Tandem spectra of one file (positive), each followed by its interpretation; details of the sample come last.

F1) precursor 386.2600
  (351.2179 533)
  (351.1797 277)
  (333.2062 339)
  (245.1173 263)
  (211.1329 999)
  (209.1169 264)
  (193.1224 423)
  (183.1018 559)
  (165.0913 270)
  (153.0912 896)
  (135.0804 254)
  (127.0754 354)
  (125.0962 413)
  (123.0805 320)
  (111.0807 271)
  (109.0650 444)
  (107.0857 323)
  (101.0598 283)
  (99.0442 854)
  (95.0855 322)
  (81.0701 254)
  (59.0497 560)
Low-mass fragments fit 107.0857 C8H11+, 95.0855 C7H11+, 81.0701 C6H9+, 59.0497 C3H7O+. Retention time: 2.6 min.

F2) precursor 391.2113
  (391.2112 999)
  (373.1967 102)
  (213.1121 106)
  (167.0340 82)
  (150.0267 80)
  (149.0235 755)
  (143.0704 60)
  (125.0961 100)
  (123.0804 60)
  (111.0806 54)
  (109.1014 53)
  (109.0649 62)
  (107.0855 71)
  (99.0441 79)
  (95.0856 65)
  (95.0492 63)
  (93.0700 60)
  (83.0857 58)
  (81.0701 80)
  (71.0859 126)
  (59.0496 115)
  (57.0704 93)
Likely formula C22H30O6 ([M+H]+, ion C22H31O6+). Confidence 0.80. Retention time: 2.6 min.
Assigned peaks: 391.2112 = precursor | 213.1121 = C11H17O4+ | 167.0340 = C8H7O4+ | 149.0235 = C8H5O3+ | 143.0704 = C7H11O3+ | 125.0961 = C8H13O+ | 123.0804 = C8H11O+ | 111.0806 = C7H11O+ | 109.1014 = C8H13+ | 109.0649 = C7H9O+ | 107.0855 = C8H11+ | 99.0441 = C5H7O2+ | 95.0856 = C7H11+ | 95.0492 = C6H7O+ | 93.0700 = C7H9+ | 83.0857 = C6H11+ | 81.0701 = C6H9+ | 71.0859 = C5H11+ | 59.0496 = C3H7O+ | 57.0704 = C4H9+

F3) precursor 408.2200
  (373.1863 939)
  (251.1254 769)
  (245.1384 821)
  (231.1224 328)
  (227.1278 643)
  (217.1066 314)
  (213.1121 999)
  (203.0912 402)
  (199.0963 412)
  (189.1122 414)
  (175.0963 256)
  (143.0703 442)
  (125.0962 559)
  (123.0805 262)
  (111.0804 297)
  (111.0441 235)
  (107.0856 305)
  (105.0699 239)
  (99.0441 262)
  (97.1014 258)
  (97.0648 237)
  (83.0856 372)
Likely formula C18H30O9 ([M+NH4]+, ion C18H34NO9+). Confidence 0.79. Retention time: 2.6 min.
Assigned peaks: 373.1863 = C18H29O8+ (loss of H2O + NH3) | 245.1384 = C12H21O5+ | 231.1224 = C11H19O5+ | 227.1278 = C12H19O4+ | 217.1066 = C10H17O5+ | 213.1121 = C11H17O4+ | 203.0912 = C9H15O5+ | 199.0963 = C10H15O4+ | 189.1122 = C9H17O4+ | 175.0963 = C8H15O4+ | 143.0703 = C7H11O3+ | 125.0962 = C8H13O+ | 123.0805 = C8H11O+ | 111.0804 = C7H11O+ | 111.0441 = C6H7O2+ | 107.0856 = C8H11+ | 105.0699 = C8H9+ | 99.0441 = C5H7O2+ | 97.1014 = C7H13+ | 97.0648 = C6H9O+ | 83.0856 = C6H11+

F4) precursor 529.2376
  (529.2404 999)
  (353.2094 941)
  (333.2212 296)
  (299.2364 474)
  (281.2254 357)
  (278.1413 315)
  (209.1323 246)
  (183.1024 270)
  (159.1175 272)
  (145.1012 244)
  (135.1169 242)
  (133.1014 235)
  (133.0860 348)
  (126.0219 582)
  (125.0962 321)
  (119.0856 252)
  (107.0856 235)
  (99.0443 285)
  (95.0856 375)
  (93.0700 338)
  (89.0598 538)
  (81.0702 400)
Likely formula C27H38O9 ([M+Na]+, ion C27H38NaO9+). Another ion of the same compound would help confirm this. Confidence 0.83. Retention time: 2.7 min.
Assigned peaks: 529.2404 = precursor | 353.2094 = C21H30NaO3+ | 209.1323 = C16H17+ | 183.1024 = C10H15O3+ | 159.1175 = C12H15+ | 145.1012 = C11H13+ | 135.1169 = C10H15+ | 133.1014 = C10H13+ | 133.0860 = C6H13O3+ | 125.0962 = C8H13O+ | 119.0856 = C9H11+ | 107.0856 = C8H11+ | 99.0443 = C5H7O2+ | 95.0856 = C7H11+ | 93.0700 = C7H9+ | 89.0598 = C4H9O2+ | 81.0702 = C6H9+

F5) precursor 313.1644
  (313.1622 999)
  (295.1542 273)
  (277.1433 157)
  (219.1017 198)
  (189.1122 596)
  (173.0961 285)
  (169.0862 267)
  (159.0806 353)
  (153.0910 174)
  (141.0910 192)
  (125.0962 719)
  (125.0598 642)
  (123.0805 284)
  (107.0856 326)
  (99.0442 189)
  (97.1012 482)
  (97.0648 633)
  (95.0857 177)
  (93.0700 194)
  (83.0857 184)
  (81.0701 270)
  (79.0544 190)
Neutral losses: H2O to 295.1542, 2 H2O to 277.1433. Ranked ion formulas (unconfirmed): C16H25O6+ (score 0.89, explains 95%). Top candidate: [M+H]+ of C16H24O6. If C16H25O6+: peaks explained: 295.1542 C16H23O5+, 277.1433 C16H21O4+, 219.1017 C13H15O3+, 189.1122 C9H17O4+, 169.0862 C9H13O3+, 159.0806 C11H11O+, 153.0910 C9H13O2+, 141.0910 C8H13O2+, 125.0962 C8H13O+, 125.0598 C7H9O2+, 123.0805 C8H11O+, 107.0856 C8H11+, 99.0442 C5H7O2+, 97.1012 C7H13+, 97.0648 C6H9O+, 95.0857 C7H11+, 93.0700 C7H9+, 83.0857 C6H11+, 81.0701 C6H9+, 79.0544 C6H7+. Retention time: 2.7 min.

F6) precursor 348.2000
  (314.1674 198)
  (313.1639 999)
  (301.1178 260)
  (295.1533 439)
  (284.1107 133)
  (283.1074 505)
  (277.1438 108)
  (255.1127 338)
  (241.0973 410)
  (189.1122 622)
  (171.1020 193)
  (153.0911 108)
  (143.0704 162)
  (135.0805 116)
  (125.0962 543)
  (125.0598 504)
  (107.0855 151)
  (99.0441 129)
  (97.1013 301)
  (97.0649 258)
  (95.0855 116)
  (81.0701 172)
Likely formula C16H26O7 ([M+NH4]+, ion C16H30NO7+). Confidence 0.82. Retention time: 2.7 min.
Assigned peaks: 313.1639 = C16H25O6+ (loss of H2O + NH3) | 295.1533 = C16H23O5+ (loss of 2 H2O + NH3) | 277.1438 = C16H21O4+ (loss of H9NO3) | 189.1122 = C9H17O4+ | 171.1020 = C9H15O3+ | 153.0911 = C9H13O2+ | 143.0704 = C7H11O3+ | 135.0805 = C9H11O+ | 125.0962 = C8H13O+ | 125.0598 = C7H9O2+ | 107.0855 = C8H11+ | 99.0441 = C5H7O2+ | 97.1013 = C7H13+ | 97.0649 = C6H9O+ | 95.0855 = C7H11+ | 81.0701 = C6H9+
Ranked candidates for C16H26O7 [M+NH4]+: 11% O=C(O)CCCCCCCC(=O)OC(=O)CCCCCC(=O)O (in silico) | 89% other

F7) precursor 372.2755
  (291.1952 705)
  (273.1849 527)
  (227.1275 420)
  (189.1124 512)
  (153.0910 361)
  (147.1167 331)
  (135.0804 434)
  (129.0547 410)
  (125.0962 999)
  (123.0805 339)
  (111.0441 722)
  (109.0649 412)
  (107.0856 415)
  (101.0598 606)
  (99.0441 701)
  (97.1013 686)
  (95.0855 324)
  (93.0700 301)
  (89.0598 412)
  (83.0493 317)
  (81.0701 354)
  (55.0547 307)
Likely formula C20H34O5 ([M+NH4]+, ion C20H38NO5+). A better scan would help confirm this. Confidence 0.74. Retention time: 2.7 min.
Assigned peaks: 291.1952 = C18H27O3+ (loss of C2H11NO2) | 273.1849 = C18H25O2+ (loss of C2H13NO3) | 227.1275 = C12H19O4+ | 189.1124 = C9H17O4+ | 153.0910 = C9H13O2+ | 147.1167 = C11H15+ | 135.0804 = C9H11O+ | 129.0547 = C6H9O3+ | 125.0962 = C8H13O+ | 123.0805 = C8H11O+ | 111.0441 = C6H7O2+ | 109.0649 = C7H9O+ | 107.0856 = C8H11+ | 101.0598 = C5H9O2+ | 99.0441 = C5H7O2+ | 97.1013 = C7H13+ | 95.0855 = C7H11+ | 93.0700 = C7H9+ | 83.0493 = C5H7O+ | 81.0701 = C6H9+ | 55.0547 = C4H7+

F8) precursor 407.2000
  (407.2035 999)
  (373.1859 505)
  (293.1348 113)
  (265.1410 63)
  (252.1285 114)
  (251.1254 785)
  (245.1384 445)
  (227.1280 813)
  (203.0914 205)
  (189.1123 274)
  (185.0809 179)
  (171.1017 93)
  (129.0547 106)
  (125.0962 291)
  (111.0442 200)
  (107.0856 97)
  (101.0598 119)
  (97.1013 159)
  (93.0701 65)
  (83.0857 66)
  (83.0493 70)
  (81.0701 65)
Low-mass fragments fit 107.0856 C8H11+, 97.1013 C7H13+, 93.0701 C7H9+, 83.0857 C6H11+, 81.0701 C6H9+. Retention time: 2.7 min.

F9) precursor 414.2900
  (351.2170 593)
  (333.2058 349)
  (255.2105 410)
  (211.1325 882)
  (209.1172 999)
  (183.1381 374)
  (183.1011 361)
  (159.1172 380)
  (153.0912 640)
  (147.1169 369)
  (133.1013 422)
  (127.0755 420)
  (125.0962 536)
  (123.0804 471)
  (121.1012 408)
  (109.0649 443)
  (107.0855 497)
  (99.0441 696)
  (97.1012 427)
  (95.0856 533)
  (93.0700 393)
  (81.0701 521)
Low-mass fragments fit 159.1172 C12H15+, 147.1169 C11H15+, 133.1013 C10H13+, 121.1012 C9H13+, 107.0855 C8H11+, 97.1012 C7H13+, 95.0856 C7H11+, 93.0700 C7H9+, 81.0701 C6H9+. Retention time: 2.7 min.

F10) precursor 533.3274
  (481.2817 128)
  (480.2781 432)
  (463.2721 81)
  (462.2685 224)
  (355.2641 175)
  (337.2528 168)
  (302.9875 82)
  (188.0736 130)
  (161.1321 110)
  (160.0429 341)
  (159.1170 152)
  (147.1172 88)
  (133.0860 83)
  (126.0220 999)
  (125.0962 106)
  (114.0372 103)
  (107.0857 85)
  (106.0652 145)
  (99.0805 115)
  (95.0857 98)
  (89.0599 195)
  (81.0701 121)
Likely formula C26H45NO7S ([M+NH4]+, ion C26H49N2O7S+). Likely class: Steroids and steroid derivatives. Confidence 0.94. Retention time: 2.7 min.
Assigned peaks: 480.2781 = C26H42NO5S+ (loss of 2 H2O + NH3) | 462.2685 = C26H40NO4S+ (loss of H9NO3) | 355.2641 = C24H35O2+ | 188.0736 = C8H14NO2S+ | 161.1321 = C12H17+ | 160.0429 = C6H10NO2S+ | 159.1170 = C12H15+ | 147.1172 = C11H15+ | 126.0220 = C2H8NO3S+ | 125.0962 = C8H13O+ | 114.0372 = C5H8NS+ | 107.0857 = C8H11+ | 106.0652 = C7H8N+ | 99.0805 = C6H11O+ | 95.0857 = C7H11+ | 81.0701 = C6H9+
Ranked candidates for C26H45NO7S [M+NH4]+: 30% taurohyocholic acid, CC(CCC(=O)NCCS(=O)(=O)O)C1CCC2C3C(O)C(O)C4CC(O)CCC4(C)C3CCC12C | 10% CC(CCC(=O)NCCS(=O)(=O)O)C1CCC2C3(O)CCC4CC(O)CCC4(C)C3CC(O)C12C | 5% CC(CCC(=O)NCCS(=O)(=O)O)C1CCC2(O)C3C(O)CC4CC(O)CCC4(C)C3CCC12C | 4% CC(CCC(=O)NCCS(=O)(=O)O)C1CCC2C3C(O)CC4CC(O)CCC4(C)C3(O)CCC12C | 51% other

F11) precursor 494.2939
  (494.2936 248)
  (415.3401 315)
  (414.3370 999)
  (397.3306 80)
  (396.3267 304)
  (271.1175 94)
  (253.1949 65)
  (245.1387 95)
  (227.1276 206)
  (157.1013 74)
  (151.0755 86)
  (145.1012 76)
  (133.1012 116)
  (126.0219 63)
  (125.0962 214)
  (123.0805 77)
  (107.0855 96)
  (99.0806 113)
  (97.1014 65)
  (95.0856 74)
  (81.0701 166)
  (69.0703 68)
Best ion formula, uncertain: C27H44NO5S+. Likely class: Steroids and steroid derivatives. Confidence 0.60. Retention time: 2.7 min.
Assigned peaks: 494.2936 = precursor | 414.3370 = C27H44NO2+ (loss of SO3) | 396.3267 = C27H42NO+ (loss of H2O4S) | 253.1949 = C19H25+ | 245.1387 = C12H21O5+ | 227.1276 = C12H19O4+ | 157.1013 = C12H13+ | 151.0755 = C9H11O2+ | 145.1012 = C11H13+ | 133.1012 = C10H13+ | 126.0219 = C2H8NO3S+ | 125.0962 = C8H13O+ | 123.0805 = C8H11O+ | 107.0855 = C8H11+ | 99.0806 = C6H11O+ | 97.1014 = C7H13+ | 95.0856 = C7H11+ | 81.0701 = C6H9+ | 69.0703 = C5H9+

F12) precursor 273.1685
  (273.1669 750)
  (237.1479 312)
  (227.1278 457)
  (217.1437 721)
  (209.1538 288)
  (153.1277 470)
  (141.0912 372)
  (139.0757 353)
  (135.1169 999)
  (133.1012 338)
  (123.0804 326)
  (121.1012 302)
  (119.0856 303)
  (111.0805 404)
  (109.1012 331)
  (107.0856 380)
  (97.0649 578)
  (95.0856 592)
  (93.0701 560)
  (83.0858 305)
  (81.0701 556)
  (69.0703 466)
Neutral losses: 2 H2O to 237.1479, C2H6O to 227.1278, CH2O2 + H2O to 209.1538. Ranked ion formulas (unconfirmed): C14H25O5+ (score 0.85, explains 100%). Top candidate: [M+H]+ of C14H24O5. If C14H25O5+: assigned ions: 237.1479 C14H21O3+, 227.1278 C12H19O4+, 217.1437 C11H21O4+, 209.1538 C13H21O2+, 153.1277 C10H17O+, 141.0912 C8H13O2+, 139.0757 C8H11O2+, 135.1169 C10H15+, 133.1012 C10H13+, 123.0804 C8H11O+, 121.1012 C9H13+, 119.0856 C9H11+, 111.0805 C7H11O+, 109.1012 C8H13+, 107.0856 C8H11+, 97.0649 C6H9O+, 95.0856 C7H11+, 93.0701 C7H9+, 83.0858 C6H11+, 81.0701 C6H9+, 69.0703 C5H9+. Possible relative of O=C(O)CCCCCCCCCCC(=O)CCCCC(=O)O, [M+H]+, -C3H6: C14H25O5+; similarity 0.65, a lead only. Retention time: 2.7 min.

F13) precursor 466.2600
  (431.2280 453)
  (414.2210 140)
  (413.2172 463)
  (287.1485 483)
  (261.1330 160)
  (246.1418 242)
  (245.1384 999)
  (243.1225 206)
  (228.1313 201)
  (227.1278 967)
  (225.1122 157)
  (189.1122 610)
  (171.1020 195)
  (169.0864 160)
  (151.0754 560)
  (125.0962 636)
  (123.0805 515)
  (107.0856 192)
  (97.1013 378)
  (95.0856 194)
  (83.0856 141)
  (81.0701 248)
Low-mass fragments fit 171.1020 C9H15O3+, 107.0856 C8H11+, 97.1013 C7H13+, 95.0856 C7H11+, 83.0856 C6H11+, 81.0701 C6H9+. Retention time: 2.7 min.

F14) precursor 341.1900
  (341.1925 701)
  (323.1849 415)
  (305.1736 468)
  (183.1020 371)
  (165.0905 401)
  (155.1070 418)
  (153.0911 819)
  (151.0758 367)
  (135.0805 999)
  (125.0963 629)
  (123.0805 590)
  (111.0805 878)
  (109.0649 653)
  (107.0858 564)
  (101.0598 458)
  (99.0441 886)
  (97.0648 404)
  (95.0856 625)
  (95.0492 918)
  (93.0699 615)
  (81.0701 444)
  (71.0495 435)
Low-mass fragments fit 155.1070 C9H15O2+, 107.0858 C8H11+, 95.0856 C7H11+, 93.0699 C7H9+, 81.0701 C6H9+, 71.0495 C4H7O+. Retention time: 2.7 min.

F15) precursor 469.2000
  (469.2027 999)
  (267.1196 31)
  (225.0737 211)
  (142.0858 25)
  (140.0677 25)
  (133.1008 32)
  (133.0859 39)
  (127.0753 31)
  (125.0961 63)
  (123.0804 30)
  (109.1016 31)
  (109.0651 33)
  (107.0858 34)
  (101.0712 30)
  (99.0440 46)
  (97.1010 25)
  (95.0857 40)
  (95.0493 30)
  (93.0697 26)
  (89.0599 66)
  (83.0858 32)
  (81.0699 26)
Low-mass fragments fit 133.1008 C10H13+, 109.1016 C8H13+, 107.0858 C8H11+, 101.0712 C4H9N2O+, 97.1010 C7H13+, 95.0857 C7H11+, 93.0697 C7H9+, 89.0599 C4H9O2+, 83.0858 C6H11+, 81.0699 C6H9+. Often a marker: 89.0599 (polyethylene glycol unit); isomers are possible. Ranked ion formulas (unconfirmed): C22H33N2O7S+ (score 0.11, explains 100%). Retention time: 2.7 min.

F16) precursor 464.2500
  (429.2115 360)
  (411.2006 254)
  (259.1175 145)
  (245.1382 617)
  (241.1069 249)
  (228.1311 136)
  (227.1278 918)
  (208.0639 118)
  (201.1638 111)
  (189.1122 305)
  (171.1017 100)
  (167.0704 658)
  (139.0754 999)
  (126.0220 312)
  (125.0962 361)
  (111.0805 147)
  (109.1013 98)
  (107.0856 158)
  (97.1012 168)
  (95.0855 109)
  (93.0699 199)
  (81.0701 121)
Likely formula C21H34O10 ([M+NH4]+, ion C21H38NO10+). A better scan would help confirm this. Confidence 0.85. Retention time: 2.7 min.
Assigned peaks: 429.2115 = C21H33O9+ (loss of H2O + NH3) | 411.2006 = C21H31O8+ (loss of 2 H2O + NH3) | 259.1175 = C12H19O6+ | 245.1382 = C12H21O5+ | 241.1069 = C12H17O5+ | 227.1278 = C12H19O4+ | 201.1638 = C15H21+ | 189.1122 = C9H17O4+ | 171.1017 = C9H15O3+ | 167.0704 = C9H11O3+ | 139.0754 = C8H11O2+ | 125.0962 = C8H13O+ | 111.0805 = C7H11O+ | 109.1013 = C8H13+ | 107.0856 = C8H11+ | 97.1012 = C7H13+ | 95.0855 = C7H11+ | 93.0699 = C7H9+ | 81.0701 = C6H9+

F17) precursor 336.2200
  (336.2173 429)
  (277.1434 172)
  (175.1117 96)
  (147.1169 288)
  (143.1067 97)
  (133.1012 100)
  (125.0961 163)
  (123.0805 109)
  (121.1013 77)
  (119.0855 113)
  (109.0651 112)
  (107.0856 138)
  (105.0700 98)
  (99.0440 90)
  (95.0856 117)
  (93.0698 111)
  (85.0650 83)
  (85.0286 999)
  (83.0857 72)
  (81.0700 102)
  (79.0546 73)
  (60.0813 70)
Best ion formula, uncertain: C19H30NO4+. Confidence 0.72. Retention time: 2.7 min.
Assigned peaks: 336.2173 = precursor | 277.1434 = C16H21O4+ (loss of C3H9N) | 175.1117 = C12H15O+ | 147.1169 = C11H15+ | 143.1067 = C8H15O2+ | 133.1012 = C10H13+ | 125.0961 = C8H13O+ | 123.0805 = C8H11O+ | 121.1013 = C9H13+ | 119.0855 = C9H11+ | 109.0651 = C7H9O+ | 107.0856 = C8H11+ | 105.0700 = C8H9+ | 99.0440 = C5H7O2+ | 95.0856 = C7H11+ | 93.0698 = C7H9+ | 85.0650 = C5H9O+ | 85.0286 = C4H5O2+ | 83.0857 = C6H11+ | 81.0700 = C6H9+ | 79.0546 = C6H7+ | 60.0813 = C3H10N+

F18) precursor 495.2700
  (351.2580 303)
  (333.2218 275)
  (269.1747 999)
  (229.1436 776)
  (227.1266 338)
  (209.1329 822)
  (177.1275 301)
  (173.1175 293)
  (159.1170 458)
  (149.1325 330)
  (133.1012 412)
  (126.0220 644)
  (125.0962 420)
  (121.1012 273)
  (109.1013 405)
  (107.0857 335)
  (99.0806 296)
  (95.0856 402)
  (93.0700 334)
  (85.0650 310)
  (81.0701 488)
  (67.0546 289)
Best ion formula, uncertain: C25H39N2O8+. Another ion of the same compound would help confirm this. Confidence 0.52. Retention time: 2.7 min.
Assigned peaks: 351.2580 = C24H33NO+• | 333.2218 = C24H29O+ | 269.1747 = C15H25O4+ | 229.1436 = C12H21O4+ | 227.1266 = C12H19O4+ | 209.1329 = C16H17+ | 177.1275 = C12H17O+ | 173.1175 = C9H17O3+ | 159.1170 = C12H15+ | 149.1325 = C11H17+ | 133.1012 = C10H13+ | 125.0962 = C8H13O+ | 121.1012 = C9H13+ | 109.1013 = C8H13+ | 107.0857 = C8H11+ | 99.0806 = C6H11O+ | 95.0856 = C7H11+ | 93.0700 = C7H9+ | 85.0650 = C5H9O+ | 81.0701 = C6H9+ | 67.0546 = C5H7+

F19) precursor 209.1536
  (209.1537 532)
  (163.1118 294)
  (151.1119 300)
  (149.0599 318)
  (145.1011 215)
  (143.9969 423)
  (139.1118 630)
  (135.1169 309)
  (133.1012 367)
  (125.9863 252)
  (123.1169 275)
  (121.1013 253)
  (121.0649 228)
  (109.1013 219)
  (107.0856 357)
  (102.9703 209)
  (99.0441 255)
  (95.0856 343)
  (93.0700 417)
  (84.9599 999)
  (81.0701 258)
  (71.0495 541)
Likely formula C13H20O2 ([M+H]+, ion C13H21O2+). Confidence 0.75. Retention time: 2.8 min.
Assigned peaks: 209.1537 = precursor | 163.1118 = C11H15O+ (loss of C2H6O) | 151.1119 = C10H15O+ (loss of C3H6O) | 145.1011 = C11H13+ (loss of C2H8O2) | 139.1118 = C9H15O+ (loss of C4H6O) | 135.1169 = C10H15+ (loss of C3H6O2) | 133.1012 = C10H13+ (loss of C3H8O2) | 123.1169 = C9H15+ (loss of C4H6O2) | 121.1013 = C9H13+ (loss of C4H8O2) | 121.0649 = C8H9O+ (loss of C5H12O) | 109.1013 = C8H13+ | 107.0856 = C8H11+ | 99.0441 = C5H7O2+ | 95.0856 = C7H11+ | 93.0700 = C7H9+ | 81.0701 = C6H9+ | 71.0495 = C4H7O+

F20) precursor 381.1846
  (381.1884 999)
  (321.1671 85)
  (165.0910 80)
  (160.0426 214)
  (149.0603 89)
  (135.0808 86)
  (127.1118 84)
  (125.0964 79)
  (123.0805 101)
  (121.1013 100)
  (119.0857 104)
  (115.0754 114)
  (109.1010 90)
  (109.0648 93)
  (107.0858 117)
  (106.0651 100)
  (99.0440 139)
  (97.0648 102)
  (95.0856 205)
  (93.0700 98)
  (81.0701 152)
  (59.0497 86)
Ranked ion formulas (unconfirmed): C19H29N2O4S+ (score 0.64, explains 96%). Top candidate: [M+H]+ of C19H28N2O4S. If C19H29N2O4S+: peaks explained: 165.0910 C10H13O2+, 160.0426 C6H10NO2S+, 149.0603 C9H9O2+, 135.0808 C9H11O+, 127.1118 C8H15O+, 125.0964 C8H13O+, 123.0805 C8H11O+, 121.1013 C9H13+, 119.0857 C9H11+, 115.0754 C6H11O2+, 109.1010 C8H13+, 109.0648 C7H9O+, 107.0858 C8H11+, 106.0651 C7H8N+, 99.0440 C5H7O2+, 97.0648 C6H9O+, 95.0856 C7H11+, 93.0700 C7H9+, 81.0701 C6H9+, 59.0497 C3H7O+. Retention time: 2.8 min.

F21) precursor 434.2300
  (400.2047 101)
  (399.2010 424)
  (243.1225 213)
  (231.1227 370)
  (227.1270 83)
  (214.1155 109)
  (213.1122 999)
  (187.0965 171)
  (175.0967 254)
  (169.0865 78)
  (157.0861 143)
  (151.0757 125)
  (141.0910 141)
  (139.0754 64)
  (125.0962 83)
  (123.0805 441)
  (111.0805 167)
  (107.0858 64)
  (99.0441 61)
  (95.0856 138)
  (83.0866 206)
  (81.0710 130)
Low-mass fragments fit 107.0858 C8H11+, 95.0856 C7H11+. Retention time: 2.8 min.

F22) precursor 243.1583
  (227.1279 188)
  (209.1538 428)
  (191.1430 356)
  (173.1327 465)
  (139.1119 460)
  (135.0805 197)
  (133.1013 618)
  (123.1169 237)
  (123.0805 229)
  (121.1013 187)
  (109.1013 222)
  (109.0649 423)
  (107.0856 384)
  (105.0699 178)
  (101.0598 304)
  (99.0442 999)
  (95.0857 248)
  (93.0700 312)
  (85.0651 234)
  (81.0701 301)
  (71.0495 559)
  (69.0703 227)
Likely formula C13H22O4 ([M+H]+, ion C13H23O4+). Confidence 0.89. Retention time: 2.8 min.
Assigned peaks: 227.1279 = C12H19O4+ (loss of CH4) | 139.1119 = C9H15O+ | 133.1013 = C10H13+ | 123.1169 = C9H15+ | 123.0805 = C8H11O+ | 121.1013 = C9H13+ | 109.1013 = C8H13+ | 109.0649 = C7H9O+ | 107.0856 = C8H11+ | 105.0699 = C8H9+ | 101.0598 = C5H9O2+ | 99.0442 = C5H7O2+ | 95.0857 = C7H11+ | 93.0700 = C7H9+ | 85.0651 = C5H9O+ | 81.0701 = C6H9+ | 71.0495 = C4H7O+ | 69.0703 = C5H9+

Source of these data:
Organism or sample type: Homo sapiens
MS platform: Q Exactive
Time: day 6
Material: feces
Method: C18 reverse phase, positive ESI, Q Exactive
Extract: ethanol-water (9:1)
